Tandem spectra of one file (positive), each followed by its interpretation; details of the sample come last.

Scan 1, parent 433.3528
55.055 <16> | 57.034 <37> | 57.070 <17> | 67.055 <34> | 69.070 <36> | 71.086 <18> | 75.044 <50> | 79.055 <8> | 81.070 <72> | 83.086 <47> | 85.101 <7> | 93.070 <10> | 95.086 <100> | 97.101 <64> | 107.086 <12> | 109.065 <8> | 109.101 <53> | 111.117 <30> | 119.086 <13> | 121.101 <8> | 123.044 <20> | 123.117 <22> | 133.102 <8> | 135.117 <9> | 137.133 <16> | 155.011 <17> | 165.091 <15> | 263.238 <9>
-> C24H49O6+; most likely C24H48O6 as [M+H]+. No structure assigned. Confidence 0.74. It comes off at 5.8 min.
Fragment ions: 55.055 C4H7+; 57.034 C3H5O+; 57.070 C4H9+; 67.055 C5H7+; 69.070 C5H9+; 71.086 C5H11+; 75.044 C3H7O2+; 79.055 C6H7+; 81.070 C6H9+; 83.086 C6H11+; 85.101 C6H13+; 93.070 C7H9+; 95.086 C7H11+; 97.101 C7H13+; 107.086 C8H11+; 109.065 C7H9O+; 109.101 C8H13+; 111.117 C8H15+; 119.086 C9H11+; 123.044 C7H7O2+; 123.117 C9H15+; 133.102 C10H13+; 135.117 C10H15+; 137.133 C10H17+; 165.091 C10H13O2+

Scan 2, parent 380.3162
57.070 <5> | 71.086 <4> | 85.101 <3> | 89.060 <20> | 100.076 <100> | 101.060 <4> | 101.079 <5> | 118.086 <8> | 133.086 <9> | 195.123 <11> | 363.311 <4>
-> C23H42NO3+; most likely C23H41NO3 as [M+H]+. No structure assigned. Confidence 0.86. It comes off at 5.9 min.
Fragment ions: 57.070 C4H9+; 71.086 C5H11+; 100.076 C5H10NO+; 101.060 C5H9O2+; 118.086 C5H12NO2+

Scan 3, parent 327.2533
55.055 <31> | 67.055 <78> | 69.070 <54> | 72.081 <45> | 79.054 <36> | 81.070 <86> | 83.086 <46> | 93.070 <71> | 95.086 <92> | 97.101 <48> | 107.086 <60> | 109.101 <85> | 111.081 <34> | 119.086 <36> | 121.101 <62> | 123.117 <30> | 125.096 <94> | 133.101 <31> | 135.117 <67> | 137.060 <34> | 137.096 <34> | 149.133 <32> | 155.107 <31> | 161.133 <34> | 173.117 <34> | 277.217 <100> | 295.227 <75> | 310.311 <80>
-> C19H35O4+; most likely C19H34O4 as [M+H]+. No structure assigned. Confidence 0.88. It comes off at 5.0 min.
Fragment ions: 55.055 C4H7+; 67.055 C5H7+; 69.070 C5H9+; 79.054 C6H7+; 81.070 C6H9+; 83.086 C6H11+; 93.070 C7H9+; 95.086 C7H11+; 97.101 C7H13+; 107.086 C8H11+; 109.101 C8H13+; 111.081 C7H11O+; 119.086 C9H11+; 123.117 C9H15+; 125.096 C8H13O+; 133.101 C10H13+ loss of C9H22O4; 135.117 C10H15+ loss of C9H20O4; 137.060 C8H9O2+ loss of C11H26O2; 137.096 C9H13O+ loss of C10H22O3; 149.133 C11H17+ loss of C8H18O4; 155.107 C9H15O2+ loss of C10H20O2; 161.133 C12H17+ loss of C7H18O4; 173.117 C9H17O3+ loss of C10H18O; 277.217 C18H29O2+ loss of CH6O2; 295.227 C18H31O3+ loss of CH4O

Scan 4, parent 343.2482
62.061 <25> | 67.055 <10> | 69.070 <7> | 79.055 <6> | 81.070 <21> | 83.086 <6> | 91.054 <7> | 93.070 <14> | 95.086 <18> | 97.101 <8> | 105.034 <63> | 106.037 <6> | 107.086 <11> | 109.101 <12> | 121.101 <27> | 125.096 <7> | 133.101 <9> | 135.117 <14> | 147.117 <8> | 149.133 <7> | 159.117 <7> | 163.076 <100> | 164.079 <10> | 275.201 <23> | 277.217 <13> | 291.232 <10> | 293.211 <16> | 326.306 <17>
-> C19H35O5+; most likely C19H34O5 as [M+H]+. No structure assigned. Confidence 0.79. It comes off at 5.0 min.
Fragment ions: 67.055 C5H7+; 69.070 C5H9+; 79.055 C6H7+; 81.070 C6H9+; 83.086 C6H11+; 91.054 C7H7+; 93.070 C7H9+; 95.086 C7H11+; 97.101 C7H13+; 105.034 C7H5O+; 107.086 C8H11+; 109.101 C8H13+; 125.096 C8H13O+; 133.101 C10H13+; 135.117 C10H15+; 147.117 C11H15+ loss of C8H20O5; 149.133 C11H17+ loss of C8H18O5; 159.117 C12H15+ loss of C7H20O5; 163.076 C10H11O2+ loss of C9H24O3; 275.201 C18H27O2+ loss of CH8O3; 277.217 C18H29O2+ loss of CH6O3; 293.211 C18H29O3+ loss of CH6O2

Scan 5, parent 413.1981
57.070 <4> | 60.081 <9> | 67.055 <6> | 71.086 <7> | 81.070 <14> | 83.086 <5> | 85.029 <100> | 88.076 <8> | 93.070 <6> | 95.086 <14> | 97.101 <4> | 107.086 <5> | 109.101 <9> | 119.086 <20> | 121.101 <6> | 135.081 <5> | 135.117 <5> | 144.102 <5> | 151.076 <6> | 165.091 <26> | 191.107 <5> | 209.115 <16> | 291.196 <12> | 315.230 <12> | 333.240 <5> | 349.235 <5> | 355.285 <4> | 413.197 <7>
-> Best ion formula, uncertain: C19H34NaO6S+. Confidence 0.70. It comes off at 5.5 min.
Fragment ions: 57.070 C4H9+; 67.055 C5H7+; 71.086 C5H11+; 81.070 C6H9+; 83.086 C6H11+; 85.029 C4H5O2+; 93.070 C7H9+; 95.086 C7H11+; 97.101 C7H13+; 107.086 C8H11+; 109.101 C8H13+; 119.086 C9H11+; 135.081 C9H11O+; 135.117 C10H15+; 151.076 C9H11O2+; 165.091 C10H13O2+; 191.107 C12H15O2+; 209.115 C10H18NaO3+; 291.196 C18H27O3+ loss of CH7NaO3S; 315.230 C19H32NaO2+ loss of H2O4S; 333.240 C19H34NaO3+ loss of SO3; 349.235 C19H34NaO4+ loss of O2S; 413.197 C19H34NaO6S+ (precursor)

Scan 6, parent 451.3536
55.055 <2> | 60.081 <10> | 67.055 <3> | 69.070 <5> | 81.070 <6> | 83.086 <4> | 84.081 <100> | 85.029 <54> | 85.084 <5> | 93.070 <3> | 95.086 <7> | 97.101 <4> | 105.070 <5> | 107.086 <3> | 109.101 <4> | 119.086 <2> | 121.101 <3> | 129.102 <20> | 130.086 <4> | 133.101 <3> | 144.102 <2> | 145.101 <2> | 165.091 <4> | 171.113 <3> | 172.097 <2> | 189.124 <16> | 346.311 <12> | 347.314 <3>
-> Best ion formula, uncertain: C26H47N2O4+. Confidence 0.51. It comes off at 5.6 min.
Fragment ions: 60.081 C3H10N+; 69.070 C5H9+; 81.070 C6H9+; 83.086 C6H11+; 84.081 C5H10N+; 85.029 C4H5O2+; 95.086 C7H11+; 105.070 C8H9+; 109.101 C8H13+; 129.102 C6H13N2O+; 130.086 C6H12NO2+; 189.124 C8H17N2O3+; 346.311 C23H40NO+ loss of C3H7NO3

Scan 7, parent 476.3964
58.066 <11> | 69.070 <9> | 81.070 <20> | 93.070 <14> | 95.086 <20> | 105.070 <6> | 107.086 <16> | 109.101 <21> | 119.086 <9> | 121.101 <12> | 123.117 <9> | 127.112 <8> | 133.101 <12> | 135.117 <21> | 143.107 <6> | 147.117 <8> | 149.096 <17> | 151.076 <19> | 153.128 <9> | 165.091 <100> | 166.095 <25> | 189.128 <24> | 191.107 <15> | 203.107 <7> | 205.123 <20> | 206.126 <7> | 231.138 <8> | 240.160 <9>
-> By mass alone: 165.091 C10H13O2+, 153.128 C10H17O+, 151.076 C9H11O2+, 149.096 C10H13O+, 147.117 C11H15+, 143.107 C8H15O2+, 135.117 C10H15+, 133.101 C10H13+, 127.112 C8H15O+, 123.117 C9H15+, 119.086 C9H11+, 109.101 C8H13+, 107.086 C8H11+, 105.070 C8H9+, 95.086 C7H11+, 93.070 C7H9+, 81.070 C6H9+, 69.070 C5H9+, 58.066 C3H8N+. Formula candidates: C26H54NO6+ (94% of fragment height). It comes off at 5.4 min.

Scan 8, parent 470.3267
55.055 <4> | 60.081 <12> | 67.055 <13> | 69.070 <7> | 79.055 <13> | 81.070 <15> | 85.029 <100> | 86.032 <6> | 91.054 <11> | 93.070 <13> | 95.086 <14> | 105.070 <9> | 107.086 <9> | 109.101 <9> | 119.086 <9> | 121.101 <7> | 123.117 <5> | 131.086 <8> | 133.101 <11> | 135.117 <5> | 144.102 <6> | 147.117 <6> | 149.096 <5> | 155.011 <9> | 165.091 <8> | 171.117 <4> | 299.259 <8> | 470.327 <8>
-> Tentatively the lipid CAR 22:7 (C29H43NO4, [M+H]+). Confidence 0.75. It comes off at 5.1 min.
Fragment ions: 55.055 C4H7+; 60.081 C3H10N+; 67.055 C5H7+; 69.070 C5H9+; 79.055 C6H7+; 81.070 C6H9+; 85.029 C4H5O2+; 91.054 C7H7+; 93.070 C7H9+; 95.086 C7H11+; 105.070 C8H9+; 107.086 C8H11+; 109.101 C8H13+; 119.086 C9H11+; 123.117 C9H15+; 131.086 C10H11+; 133.101 C10H13+; 135.117 C10H15+; 144.102 C7H14NO2+; 147.117 C11H15+; 149.096 C10H13O+; 165.091 C10H13O2+; 171.117 C13H15+; 299.259 C18H35O3+ loss of C11H9NO; 470.327 C29H44NO4+ (precursor)

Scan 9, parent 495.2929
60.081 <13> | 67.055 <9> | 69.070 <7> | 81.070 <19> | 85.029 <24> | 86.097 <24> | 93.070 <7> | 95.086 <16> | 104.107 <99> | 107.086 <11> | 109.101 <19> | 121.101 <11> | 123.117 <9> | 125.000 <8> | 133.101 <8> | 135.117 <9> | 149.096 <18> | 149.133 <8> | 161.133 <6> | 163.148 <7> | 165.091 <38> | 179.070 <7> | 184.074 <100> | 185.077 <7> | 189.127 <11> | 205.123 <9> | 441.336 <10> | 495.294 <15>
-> By mass alone: 165.091 C10H13O2+, 163.148 C12H19+, 161.133 C12H17+, 149.133 C11H17+, 149.096 C10H13O+, 135.117 C10H15+, 133.101 C10H13+, 123.117 C9H15+, 109.101 C8H13+, 107.086 C8H11+, 104.107 C5H14NO+, 95.086 C7H11+, 93.070 C7H9+, 86.097 C5H12N+, 85.029 C4H5O2+, 81.070 C6H9+, 69.070 C5H9+, 67.055 C5H7+, 60.081 C3H10N+. It comes off at 4.9 min.

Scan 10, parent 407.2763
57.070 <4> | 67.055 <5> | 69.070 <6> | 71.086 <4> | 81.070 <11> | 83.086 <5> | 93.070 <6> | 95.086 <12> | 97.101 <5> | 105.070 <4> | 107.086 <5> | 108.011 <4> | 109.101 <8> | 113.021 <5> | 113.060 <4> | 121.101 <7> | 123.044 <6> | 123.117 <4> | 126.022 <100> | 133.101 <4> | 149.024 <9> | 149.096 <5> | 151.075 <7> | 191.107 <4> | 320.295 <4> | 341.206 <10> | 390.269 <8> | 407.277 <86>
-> By mass alone: 149.096 C10H13O+, 123.044 C7H7O2+, 109.101 C8H13+, 107.086 C8H11+, 95.086 C7H11+, 93.070 C7H9+, 81.070 C6H9+, 69.070 C5H9+. It comes off at 5.6 min.

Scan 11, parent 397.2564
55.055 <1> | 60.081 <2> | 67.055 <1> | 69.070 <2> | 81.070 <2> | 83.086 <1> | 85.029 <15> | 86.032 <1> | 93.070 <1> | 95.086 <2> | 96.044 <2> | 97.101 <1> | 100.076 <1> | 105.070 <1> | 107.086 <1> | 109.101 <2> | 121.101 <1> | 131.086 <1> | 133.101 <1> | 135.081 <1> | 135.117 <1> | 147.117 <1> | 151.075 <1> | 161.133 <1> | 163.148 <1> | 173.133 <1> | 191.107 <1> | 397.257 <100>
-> Best ion formula, uncertain: C20H38NaO6+. Confidence 0.54. It comes off at 4.8 min.
Fragment ions: 55.055 C4H7+; 67.055 C5H7+; 69.070 C5H9+; 81.070 C6H9+; 83.086 C6H11+; 85.029 C4H5O2+; 93.070 C7H9+; 95.086 C7H11+; 97.101 C7H13+; 107.086 C8H11+; 109.101 C8H13+; 131.086 C10H11+; 133.101 C10H13+; 135.081 C9H11O+; 135.117 C10H15+; 147.117 C11H15+; 151.075 C9H11O2+; 161.133 C12H17+; 191.107 C12H15O2+; 397.257 C20H38NaO6+ (precursor)

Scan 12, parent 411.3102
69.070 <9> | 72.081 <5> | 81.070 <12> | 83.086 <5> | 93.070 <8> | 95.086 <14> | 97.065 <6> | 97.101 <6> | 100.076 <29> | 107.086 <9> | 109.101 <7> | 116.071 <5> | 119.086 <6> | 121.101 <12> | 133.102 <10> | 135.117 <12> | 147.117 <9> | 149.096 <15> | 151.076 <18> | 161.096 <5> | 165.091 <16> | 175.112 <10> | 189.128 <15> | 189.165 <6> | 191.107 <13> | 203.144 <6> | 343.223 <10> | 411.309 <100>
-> By mass alone: 151.076 C9H11O2+, 149.096 C10H13O+, 147.117 C11H15+, 135.117 C10H15+, 133.102 C10H13+, 119.086 C9H11+, 116.071 C5H10NO2+, 109.101 C8H13+, 107.086 C8H11+, 100.076 C5H10NO+, 97.101 C7H13+, 97.065 C6H9O+, 95.086 C7H11+, 93.070 C7H9+, 83.086 C6H11+, 81.070 C6H9+, 72.081 C4H10N+, 69.070 C5H9+. It comes off at 5.9 min.

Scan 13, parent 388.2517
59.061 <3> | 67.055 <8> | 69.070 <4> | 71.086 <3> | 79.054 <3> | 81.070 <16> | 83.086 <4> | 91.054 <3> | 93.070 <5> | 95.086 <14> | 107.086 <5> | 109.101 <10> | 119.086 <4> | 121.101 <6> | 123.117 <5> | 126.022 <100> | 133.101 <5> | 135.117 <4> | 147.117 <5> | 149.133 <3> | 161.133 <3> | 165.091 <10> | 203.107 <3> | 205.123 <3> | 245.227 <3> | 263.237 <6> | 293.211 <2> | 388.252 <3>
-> Probably FA 18:2 amide of taurine, C20H37NO4S, as [M+H]+. Confidence 0.81. It comes off at 5.2 min.
Fragment ions: 67.055 C5H7+; 81.070 C6H9+; 93.070 C7H9+; 95.086 C7H11+; 107.086 C8H11+; 109.101 C8H13+; 123.117 C9H15+; 126.022 C2H8NO3S+; 133.101 C10H13+; 135.117 C10H15+; 147.117 C11H15+; 165.091 C10H13O2+; 263.237 C18H31O+ loss of C2H7NO3S; 388.252 C20H38NO4S+ (precursor)

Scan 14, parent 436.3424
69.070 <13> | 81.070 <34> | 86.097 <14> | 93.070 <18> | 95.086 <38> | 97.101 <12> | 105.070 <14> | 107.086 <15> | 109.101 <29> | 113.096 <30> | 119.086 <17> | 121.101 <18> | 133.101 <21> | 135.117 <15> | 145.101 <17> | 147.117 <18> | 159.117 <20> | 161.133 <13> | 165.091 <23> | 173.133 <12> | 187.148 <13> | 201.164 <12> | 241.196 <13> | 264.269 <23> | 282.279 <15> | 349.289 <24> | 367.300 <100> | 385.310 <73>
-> Best ion formula, uncertain: C26H46NO4+. Confidence 0.76. It comes off at 4.8 min.
Fragment ions: 69.070 C5H9+; 81.070 C6H9+; 86.097 C5H12N+; 93.070 C7H9+; 95.086 C7H11+; 97.101 C7H13+; 105.070 C8H9+; 107.086 C8H11+; 109.101 C8H13+; 113.096 C7H13O+; 119.086 C9H11+; 133.101 C10H13+; 135.117 C10H15+; 145.101 C11H13+; 147.117 C11H15+; 159.117 C12H15+; 161.133 C12H17+; 165.091 C10H13O2+; 173.133 C13H17+; 187.148 C14H19+; 201.164 C15H21+; 264.269 C18H34N+ loss of C8H12O4; 282.279 C18H36NO+ loss of C8H10O3

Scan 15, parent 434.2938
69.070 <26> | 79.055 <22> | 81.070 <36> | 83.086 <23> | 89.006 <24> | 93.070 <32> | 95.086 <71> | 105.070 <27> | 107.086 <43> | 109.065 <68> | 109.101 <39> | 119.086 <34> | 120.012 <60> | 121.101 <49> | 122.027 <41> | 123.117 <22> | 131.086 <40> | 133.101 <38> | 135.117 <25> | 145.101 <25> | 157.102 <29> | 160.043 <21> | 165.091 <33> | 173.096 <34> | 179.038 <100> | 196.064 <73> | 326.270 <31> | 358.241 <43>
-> Ion formula C22H44NO5S+; adduct and structure open. A better scan would help confirm this. Confidence 0.91. It comes off at 5.6 min.
Fragment ions: 69.070 C5H9+; 79.055 C6H7+; 81.070 C6H9+; 83.086 C6H11+; 89.006 C3H5OS+; 93.070 C7H9+; 95.086 C7H11+; 105.070 C8H9+; 107.086 C8H11+; 109.065 C7H9O+; 109.101 C8H13+; 119.086 C9H11+; 120.012 C3H6NO2S+; 122.027 C3H8NO2S+; 123.117 C9H15+; 131.086 C10H11+; 133.101 C10H13+; 135.117 C10H15+; 145.101 C11H13+; 157.102 C12H13+; 160.043 C6H10NO2S+; 165.091 C10H13O2+; 173.096 C12H13O+; 179.038 C6H11O4S+; 196.064 C6H14NO4S+; 326.270 C19H36NO3+ loss of C3H8O2S; 358.241 C19H36NO3S+ loss of C3H8O2

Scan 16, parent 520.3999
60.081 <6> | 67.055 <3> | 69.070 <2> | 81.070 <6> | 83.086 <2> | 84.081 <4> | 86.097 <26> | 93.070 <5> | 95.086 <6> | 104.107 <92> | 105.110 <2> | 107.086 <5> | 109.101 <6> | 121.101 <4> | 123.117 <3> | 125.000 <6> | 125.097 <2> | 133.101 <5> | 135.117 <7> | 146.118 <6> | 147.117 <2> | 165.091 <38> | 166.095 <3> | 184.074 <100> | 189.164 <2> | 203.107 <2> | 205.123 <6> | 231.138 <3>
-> By mass alone: 165.091 C10H13O2+, 146.118 C7H16NO2+, 135.117 C10H15+, 133.101 C10H13+, 109.101 C8H13+, 107.086 C8H11+, 104.107 C5H14NO+, 95.086 C7H11+, 86.097 C5H12N+, 81.070 C6H9+, 60.081 C3H10N+. It comes off at 5.4 min.

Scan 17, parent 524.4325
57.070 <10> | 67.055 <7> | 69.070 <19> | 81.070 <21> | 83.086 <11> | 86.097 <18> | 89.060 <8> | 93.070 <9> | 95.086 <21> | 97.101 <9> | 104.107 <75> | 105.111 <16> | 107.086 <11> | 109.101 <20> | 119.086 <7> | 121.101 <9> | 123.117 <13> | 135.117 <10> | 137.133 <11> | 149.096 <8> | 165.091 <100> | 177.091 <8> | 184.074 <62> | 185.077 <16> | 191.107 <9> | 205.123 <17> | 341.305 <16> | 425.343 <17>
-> By mass alone: 165.091 C10H13O2+, 149.096 C10H13O+, 137.133 C10H17+, 135.117 C10H15+, 123.117 C9H15+, 119.086 C9H11+, 109.101 C8H13+, 107.086 C8H11+, 104.107 C5H14NO+, 97.101 C7H13+, 95.086 C7H11+, 93.070 C7H9+, 89.060 C4H9O2+, 86.097 C5H12N+, 83.086 C6H11+, 81.070 C6H9+, 69.070 C5H9+, 67.055 C5H7+, 57.070 C4H9+. It comes off at 5.4 min.

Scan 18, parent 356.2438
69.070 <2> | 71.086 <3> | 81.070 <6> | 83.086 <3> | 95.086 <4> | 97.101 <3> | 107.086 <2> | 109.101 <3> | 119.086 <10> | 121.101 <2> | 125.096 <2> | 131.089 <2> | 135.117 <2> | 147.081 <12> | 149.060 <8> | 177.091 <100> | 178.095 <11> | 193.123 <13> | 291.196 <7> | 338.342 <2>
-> Likely Piperonyl butoxide, CCCCOCCOCCOCc1cc2c(cc1CCC)OCO2 (C19H30O5, [M+NH4]+). Confidence 0.88. It comes off at 5.7 min.
Possible structures for C19H30O5 [M+NH4]+ (probability): Piperonyl butoxide, CCCCOCCOCCOCc1cc2c(cc1CCC)OCO2 (0.88); not listed (0.12)
Fragment ions: 81.070 C6H9+; 119.086 C9H11+; 147.081 C10H11O+; 149.060 C9H9O2+; 177.091 C11H13O2+ loss of C8H21NO3; 193.123 C12H17O2+ loss of C7H17NO3; 291.196 C18H27O3+ loss of CH7NO2

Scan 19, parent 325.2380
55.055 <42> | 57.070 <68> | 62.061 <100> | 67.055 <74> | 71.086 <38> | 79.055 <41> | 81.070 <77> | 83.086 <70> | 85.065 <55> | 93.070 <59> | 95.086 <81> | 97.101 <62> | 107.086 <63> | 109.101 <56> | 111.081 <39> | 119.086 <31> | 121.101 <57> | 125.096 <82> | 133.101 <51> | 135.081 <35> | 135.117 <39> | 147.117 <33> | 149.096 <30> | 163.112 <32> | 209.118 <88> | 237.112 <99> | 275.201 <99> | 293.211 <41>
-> C19H33O4+; most likely C19H32O4 as [M+H]+. No structure assigned. Confidence 0.78. It comes off at 5.1 min.
Fragment ions: 55.055 C4H7+; 57.070 C4H9+; 67.055 C5H7+; 71.086 C5H11+; 79.055 C6H7+; 81.070 C6H9+; 83.086 C6H11+; 85.065 C5H9O+; 93.070 C7H9+; 95.086 C7H11+; 97.101 C7H13+; 107.086 C8H11+; 109.101 C8H13+; 111.081 C7H11O+; 119.086 C9H11+; 125.096 C8H13O+; 133.101 C10H13+ loss of C9H20O4; 135.081 C9H11O+ loss of C10H22O3; 135.117 C10H15+ loss of C9H18O4; 147.117 C11H15+ loss of C8H18O4; 149.096 C10H13O+ loss of C9H20O3; 163.112 C11H15O+ loss of C8H18O3; 209.118 C12H17O3+ loss of C7H16O; 275.201 C18H27O2+ loss of CH6O2; 293.211 C18H29O3+ loss of CH4O

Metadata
Species: Mus musculus
Mass spectrometer: Q Exactive
Preparation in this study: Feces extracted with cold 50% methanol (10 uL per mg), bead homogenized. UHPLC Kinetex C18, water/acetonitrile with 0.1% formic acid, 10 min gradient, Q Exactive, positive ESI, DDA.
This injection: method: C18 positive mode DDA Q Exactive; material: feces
Study: Maternal Infant Mouse Antibiotics
Keywords: antibiotics, milk
Accession: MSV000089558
